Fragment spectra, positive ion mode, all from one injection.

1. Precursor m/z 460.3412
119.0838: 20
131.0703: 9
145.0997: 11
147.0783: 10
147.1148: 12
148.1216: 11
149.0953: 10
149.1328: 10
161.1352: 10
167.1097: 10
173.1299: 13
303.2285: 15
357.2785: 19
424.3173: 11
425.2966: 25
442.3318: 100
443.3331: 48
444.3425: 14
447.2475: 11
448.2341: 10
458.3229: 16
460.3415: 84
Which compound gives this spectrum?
Ion formula C28H46NO4+; adduct and structure open. This scan alone may not settle the call. Eluted at 6.2 min.

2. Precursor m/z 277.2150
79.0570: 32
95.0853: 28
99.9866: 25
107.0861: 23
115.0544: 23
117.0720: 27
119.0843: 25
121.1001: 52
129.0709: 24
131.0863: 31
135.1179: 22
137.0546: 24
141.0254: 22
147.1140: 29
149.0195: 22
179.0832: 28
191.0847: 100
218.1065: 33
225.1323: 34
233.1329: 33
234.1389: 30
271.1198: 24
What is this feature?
Ion formula C18H29O2+; adduct and structure open. This scan alone may not settle the call. Some main peaks are unassigned, so the spectrum may be mixed. Eluted at 6.2 min.

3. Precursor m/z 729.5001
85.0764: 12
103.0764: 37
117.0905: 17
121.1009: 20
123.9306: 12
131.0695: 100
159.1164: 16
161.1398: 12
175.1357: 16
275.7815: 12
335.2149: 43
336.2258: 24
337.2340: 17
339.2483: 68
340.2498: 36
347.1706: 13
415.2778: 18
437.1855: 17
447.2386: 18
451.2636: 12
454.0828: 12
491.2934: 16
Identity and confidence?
Ion formula probably C36H73O14+. This scan alone may not settle the call. Some main peaks are unassigned, so the spectrum may be mixed. Eluted at 6.3 min.

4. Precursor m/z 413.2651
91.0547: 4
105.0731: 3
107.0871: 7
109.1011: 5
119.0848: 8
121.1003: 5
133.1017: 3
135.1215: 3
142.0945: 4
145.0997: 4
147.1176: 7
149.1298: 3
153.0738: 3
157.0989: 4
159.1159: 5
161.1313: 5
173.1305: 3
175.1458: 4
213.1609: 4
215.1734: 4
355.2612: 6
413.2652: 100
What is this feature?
Likely formula C24H38O4 ([M+Na]+, ion C24H38NaO4+). Class: Steroids and steroid derivatives. Estimated probability 0.74. Eluted at 6.3 min.
Assigned peaks: 91.0547: C7H7+ | 109.1011: C8H13+ | 119.0848: C9H11+ | 121.1003: C9H13+ | 133.1017: C10H13+ | 147.1176: C11H15+ | 159.1159: C12H15+ | 413.2652: C24H38NaO4+ (precursor)

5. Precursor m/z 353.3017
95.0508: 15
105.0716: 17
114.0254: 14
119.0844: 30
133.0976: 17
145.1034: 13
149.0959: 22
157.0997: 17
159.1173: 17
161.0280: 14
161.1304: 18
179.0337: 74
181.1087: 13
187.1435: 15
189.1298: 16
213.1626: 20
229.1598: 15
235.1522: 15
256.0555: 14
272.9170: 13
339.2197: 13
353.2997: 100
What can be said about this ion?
Unassigned. Eluted at 6.3 min.

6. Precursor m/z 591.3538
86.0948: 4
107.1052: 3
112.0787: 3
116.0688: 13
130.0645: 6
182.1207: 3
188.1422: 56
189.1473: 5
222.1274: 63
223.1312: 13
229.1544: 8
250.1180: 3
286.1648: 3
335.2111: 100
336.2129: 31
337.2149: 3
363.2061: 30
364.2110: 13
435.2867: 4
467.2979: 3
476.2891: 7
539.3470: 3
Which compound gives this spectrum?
Ion formula probably C34H47N4O5+. Estimated probability 0.63. Eluted at 6.3 min.
Assigned peaks: 130.0645: C9H8N+ | 188.1422: C13H18N+ | 222.1274: C16H16N+ | 229.1544: C11H21N2O3+ | 335.2111: C22H27N2O+ | 363.2061: C23H27N2O2+ | 476.2891: C29H38N3O3+

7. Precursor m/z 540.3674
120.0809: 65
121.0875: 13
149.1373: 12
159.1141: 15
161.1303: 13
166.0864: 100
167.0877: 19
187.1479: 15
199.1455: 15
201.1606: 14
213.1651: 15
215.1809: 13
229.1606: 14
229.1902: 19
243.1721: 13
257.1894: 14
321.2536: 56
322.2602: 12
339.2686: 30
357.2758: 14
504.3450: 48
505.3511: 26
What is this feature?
Likely Phe-DCA, CC(CCC(=O)NC(Cc1ccccc1)C(=O)O)C1CCC2C3CCC4CC(O)CCC4(C)C3CC(O)C12C (C33H49NO5, [M+H]+). Class: Steroids and steroid derivatives. Estimated probability 0.70. Eluted at 6.4 min.
Possible structures for C33H49NO5 [M+H]+ (probability): Phe-DCA, CC(CCC(=O)NC(Cc1ccccc1)C(=O)O)C1CCC2C3CCC4CC(O)CCC4(C)C3CC(O)C12C: 70% | Phenylalanine conjugated chenodeoxycholic acid, CC(CCC(=O)NC(Cc1ccccc1)C(=O)O)C1CCC2C3C(O)CC4CC(O)CCC4(C)C3CCC12C: 4% | none of these: 26%
Assigned peaks: 120.0809: C8H10N+ phenylalanine immonium | 166.0864: C9H12NO2+ | 187.1479: C14H19+ | 213.1651: C16H21+ | 215.1809: C16H23+ | 257.1894: C18H25O+ | 322.2602: C16H36NO5+ | 339.2686: C24H35O+ | 357.2758: C24H37O2+ | 504.3450: C33H46NO3+

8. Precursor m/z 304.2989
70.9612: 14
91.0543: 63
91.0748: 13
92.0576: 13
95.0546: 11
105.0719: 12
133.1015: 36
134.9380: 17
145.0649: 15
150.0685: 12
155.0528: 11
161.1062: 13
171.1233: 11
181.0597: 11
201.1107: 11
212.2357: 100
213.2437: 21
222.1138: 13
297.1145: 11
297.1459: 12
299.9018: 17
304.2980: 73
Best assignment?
Ion formula C21H38N+; adduct and structure open. Eluted at 6.4 min.

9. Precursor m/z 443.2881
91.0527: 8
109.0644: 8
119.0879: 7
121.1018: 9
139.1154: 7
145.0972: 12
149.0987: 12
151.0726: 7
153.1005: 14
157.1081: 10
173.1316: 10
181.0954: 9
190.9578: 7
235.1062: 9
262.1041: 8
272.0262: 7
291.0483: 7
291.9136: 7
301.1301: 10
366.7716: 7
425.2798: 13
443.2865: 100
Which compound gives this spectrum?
Ion formula probably C21H39N4O6+. This spectrum alone may not be enough to confirm it. Eluted at 6.4 min.

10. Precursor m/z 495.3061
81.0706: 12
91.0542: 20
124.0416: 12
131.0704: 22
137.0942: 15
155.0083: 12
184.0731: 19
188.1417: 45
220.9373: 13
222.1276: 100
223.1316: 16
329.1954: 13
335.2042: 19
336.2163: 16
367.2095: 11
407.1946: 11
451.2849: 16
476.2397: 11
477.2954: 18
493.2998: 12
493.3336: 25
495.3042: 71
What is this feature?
Precursor loses H2O to 477.2954. Small ions: 91.0542 C7H7+, 81.0706 C6H9+. Commonly read as 91.0542 (benzyl or tropylium), though other structures fit. Eluted at 6.4 min.

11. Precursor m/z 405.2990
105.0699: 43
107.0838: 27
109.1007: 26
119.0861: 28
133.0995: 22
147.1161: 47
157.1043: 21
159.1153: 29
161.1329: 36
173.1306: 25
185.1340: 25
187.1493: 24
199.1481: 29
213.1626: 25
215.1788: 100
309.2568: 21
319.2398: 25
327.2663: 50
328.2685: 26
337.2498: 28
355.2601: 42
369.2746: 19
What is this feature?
Tentatively methyl (3alpha)-3-hydroxy-12-oxocholan-24-oate, COC(=O)CCC(C)C1CCC2C3CCC4CC(O)CCC4(C)C3CC(=O)C12C (C25H40O4, [M+H]+). Class: Steroids and steroid derivatives. Estimated probability 0.51. Eluted at 6.5 min.
Possible structures for C25H40O4 [M+H]+ (probability): methyl (3alpha)-3-hydroxy-12-oxocholan-24-oate, COC(=O)CCC(C)C1CCC2C3CCC4CC(O)CCC4(C)C3CC(=O)C12C: 51% | COC(=O)CCC(C)C1CCC2C3CCC4CCCCC4(C)C3C(O)C(=O)C12C: 8% | 7b-Hydroxy-3-oxo-5b-cholan-24-oate, COC(=O)CCC(C)C1CCC2C3C(O)CC4CC(=O)CCC4(C)C3CCC12C: 7% | COC1CCC2(C)C(CCC3C2CC(=O)C2(C)C(C(C)CCC(=O)O)CCC32)C1: 5% | none of these: 29%
Assigned peaks: 105.0699: C8H9+ | 109.1007: C8H13+ | 119.0861: C9H11+ | 147.1161: C11H15+ | 161.1329: C12H17+ | 187.1493: C14H19+ | 199.1481: C15H19+ | 213.1626: C16H21+ | 215.1788: C16H23+ | 309.2568: C23H33+ | 319.2398: C24H31+ | 327.2663: C23H35O+ | 337.2498: C24H33O+ | 355.2601: C24H35O2+

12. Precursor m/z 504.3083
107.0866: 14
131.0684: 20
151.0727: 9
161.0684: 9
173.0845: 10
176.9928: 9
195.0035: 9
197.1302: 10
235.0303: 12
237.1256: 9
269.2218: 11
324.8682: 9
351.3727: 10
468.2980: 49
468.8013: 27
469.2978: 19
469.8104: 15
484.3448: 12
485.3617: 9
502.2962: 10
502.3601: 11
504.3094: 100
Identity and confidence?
Small ions: 107.0866 C8H11+. Eluted at 6.5 min.

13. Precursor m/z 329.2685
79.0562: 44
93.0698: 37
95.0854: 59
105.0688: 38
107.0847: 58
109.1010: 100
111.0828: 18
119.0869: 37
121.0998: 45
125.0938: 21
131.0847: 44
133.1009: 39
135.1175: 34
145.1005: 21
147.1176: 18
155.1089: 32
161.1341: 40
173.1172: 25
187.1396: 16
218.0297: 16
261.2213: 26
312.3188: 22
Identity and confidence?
Likely formula C19H36O4 ([M+H]+, ion C19H37O4+). Estimated probability 0.75. Eluted at 6.5 min.
Assigned peaks: 93.0698: C7H9+ | 95.0854: C7H11+ | 105.0688: C8H9+ | 107.0847: C8H11+ | 109.1010: C8H13+ | 121.0998: C9H13+ | 131.0847: C10H11+ | 133.1009: C10H13+ | 135.1175: C10H15+ | 145.1005: C11H13+ | 147.1176: C11H15+ | 173.1172: C9H17O3+ | 261.2213: C18H29O+

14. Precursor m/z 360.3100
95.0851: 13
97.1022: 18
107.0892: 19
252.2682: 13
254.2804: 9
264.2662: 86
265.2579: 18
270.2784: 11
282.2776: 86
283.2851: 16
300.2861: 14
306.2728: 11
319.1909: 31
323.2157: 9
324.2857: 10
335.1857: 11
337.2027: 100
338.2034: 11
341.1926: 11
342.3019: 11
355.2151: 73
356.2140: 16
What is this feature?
Ion formula probably C20H42NO4+. Some main peaks are unassigned, so the spectrum may be mixed. Eluted at 6.7 min.

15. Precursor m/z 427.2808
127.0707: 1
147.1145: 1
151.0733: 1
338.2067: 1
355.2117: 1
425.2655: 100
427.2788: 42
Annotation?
Formula candidates: C22H39N2O6+ 0.16. Eluted at 6.7 min.

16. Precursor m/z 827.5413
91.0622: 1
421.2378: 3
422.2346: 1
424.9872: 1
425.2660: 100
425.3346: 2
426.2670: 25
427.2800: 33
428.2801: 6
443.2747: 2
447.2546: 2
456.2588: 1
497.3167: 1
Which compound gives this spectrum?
Ion formula probably C50H76NaO8+. Another ion of the same compound would help confirm this. Estimated probability 0.73. Eluted at 6.8 min.
Assigned peaks: 427.2800: C25H40NaO4+

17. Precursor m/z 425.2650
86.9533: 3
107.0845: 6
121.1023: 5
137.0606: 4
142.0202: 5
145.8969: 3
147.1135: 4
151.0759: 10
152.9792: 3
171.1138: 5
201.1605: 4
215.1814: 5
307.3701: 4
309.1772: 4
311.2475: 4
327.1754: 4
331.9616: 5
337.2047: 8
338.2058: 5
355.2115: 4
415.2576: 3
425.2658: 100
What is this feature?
Ion formula probably C25H38NaO4+. This scan alone may not settle the call. Eluted at 6.8 min.

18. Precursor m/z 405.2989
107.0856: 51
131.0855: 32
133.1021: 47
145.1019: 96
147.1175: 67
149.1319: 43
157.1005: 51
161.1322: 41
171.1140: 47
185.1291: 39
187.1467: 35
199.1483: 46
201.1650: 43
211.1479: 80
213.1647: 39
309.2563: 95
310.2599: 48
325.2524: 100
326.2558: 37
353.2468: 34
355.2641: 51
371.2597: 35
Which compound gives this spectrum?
Tentatively methyl (3alpha)-3-hydroxy-12-oxocholan-24-oate, COC(=O)CCC(C)C1CCC2C3CCC4CC(O)CCC4(C)C3CC(=O)C12C (C25H40O4, [M+H]+). Class: Steroids and steroid derivatives. Estimated probability 0.58. Eluted at 6.9 min.
Possible structures for C25H40O4 [M+H]+ (probability): methyl (3alpha)-3-hydroxy-12-oxocholan-24-oate, COC(=O)CCC(C)C1CCC2C3CCC4CC(O)CCC4(C)C3CC(=O)C12C: 58% | 7b-Hydroxy-3-oxo-5b-cholan-24-oate, COC(=O)CCC(C)C1CCC2C3C(O)CC4CC(=O)CCC4(C)C3CCC12C: 7% | COC(=O)CCC(C)C1CCC2C3CCC4CCCCC4(C)C3C(O)C(=O)C12C: 7% | COC1CCC2(C)C(CCC3C2CC(=O)C2(C)C(C(C)CCC(=O)O)CCC32)C1: 3% | none of these: 25%
Assigned peaks: 107.0856: C8H11+ | 131.0855: C10H11+ | 133.1021: C10H13+ | 145.1019: C11H13+ | 147.1175: C11H15+ | 149.1319: C11H17+ | 157.1005: C12H13+ | 161.1322: C12H17+ | 187.1467: C14H19+ | 199.1483: C15H19+ | 201.1650: C15H21+ | 211.1479: C16H19+ | 213.1647: C16H21+ | 309.2563: C23H33+ | 325.2524: C23H33O+ | 353.2468: C24H33O2+ | 355.2641: C24H35O2+ | 371.2597: C24H35O3+

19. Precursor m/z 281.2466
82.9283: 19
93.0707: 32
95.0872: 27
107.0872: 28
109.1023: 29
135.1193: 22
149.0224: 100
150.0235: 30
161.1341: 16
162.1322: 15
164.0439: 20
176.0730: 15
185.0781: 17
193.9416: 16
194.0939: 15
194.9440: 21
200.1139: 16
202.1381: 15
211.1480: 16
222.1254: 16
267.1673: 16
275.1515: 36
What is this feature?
Ion formula probably C18H33O2+. This scan alone may not settle the call. Some main peaks are unassigned, so the spectrum may be mixed. Eluted at 6.9 min.

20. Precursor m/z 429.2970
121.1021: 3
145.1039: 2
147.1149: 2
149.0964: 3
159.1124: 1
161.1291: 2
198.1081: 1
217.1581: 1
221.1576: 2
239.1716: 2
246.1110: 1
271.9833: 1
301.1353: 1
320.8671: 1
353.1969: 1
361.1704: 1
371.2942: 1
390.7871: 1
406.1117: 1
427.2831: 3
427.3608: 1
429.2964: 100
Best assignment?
Ion formula probably C27H41O4+. This scan alone may not settle the call. Eluted at 7.0 min.

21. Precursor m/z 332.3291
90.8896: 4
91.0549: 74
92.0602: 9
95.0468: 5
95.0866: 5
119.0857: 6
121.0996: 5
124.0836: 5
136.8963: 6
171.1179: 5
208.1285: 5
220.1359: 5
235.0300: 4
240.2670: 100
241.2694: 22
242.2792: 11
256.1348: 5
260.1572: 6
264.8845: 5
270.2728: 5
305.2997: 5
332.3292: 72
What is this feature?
[M]+ of C23H42N; a weak lead is Benzyl-dimethyl-tetradecylammonium, CCCCCCCCCCCCCC[N+](C)(C)Cc1ccccc1 or something close to it. Class: Benzene and substituted derivatives. Estimated probability 0.58. Eluted at 7.0 min.
Possible structures (probability): Benzyl-dimethyl-tetradecylammonium, CCCCCCCCCCCCCC[N+](C)(C)Cc1ccccc1 as [M]+: 58% | Piptamine(antibiotic), CCCCCCCCCCCCCCCN(C)Cc1ccccc1 as [M+H]+: 5% | N-benzylhexadecan-1-amine, CCCCCCCCCCCCCCCCNCc1ccccc1 as [M+H]+: 4% | none of these: 33%
Assigned peaks: 91.0549: C7H7+ | 95.0866: C7H11+ | 119.0857: C9H11+ | 240.2670: C16H34N+ | 332.3292: C23H42N+ (precursor)

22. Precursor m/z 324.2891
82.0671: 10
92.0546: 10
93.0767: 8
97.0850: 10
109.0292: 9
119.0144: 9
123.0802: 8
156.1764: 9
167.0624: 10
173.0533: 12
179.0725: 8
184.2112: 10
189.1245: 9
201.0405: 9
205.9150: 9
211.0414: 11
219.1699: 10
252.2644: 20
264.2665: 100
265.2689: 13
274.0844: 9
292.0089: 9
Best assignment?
Probably Cer 20:1;O2, C20H39NO3, as [M+H-H2O]+. Estimated probability 0.76. Eluted at 7.1 min.
Assigned peaks: 109.0292: C6H5O2+ | 123.0802: C8H11O+ | 264.2665: C18H34N+

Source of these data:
Source: Mus musculus
Acquired on: maXis
Treatment stage: Treatment
Time: day of treatment: d3
Material: feces
Treatment: GOS in drinking water
Method: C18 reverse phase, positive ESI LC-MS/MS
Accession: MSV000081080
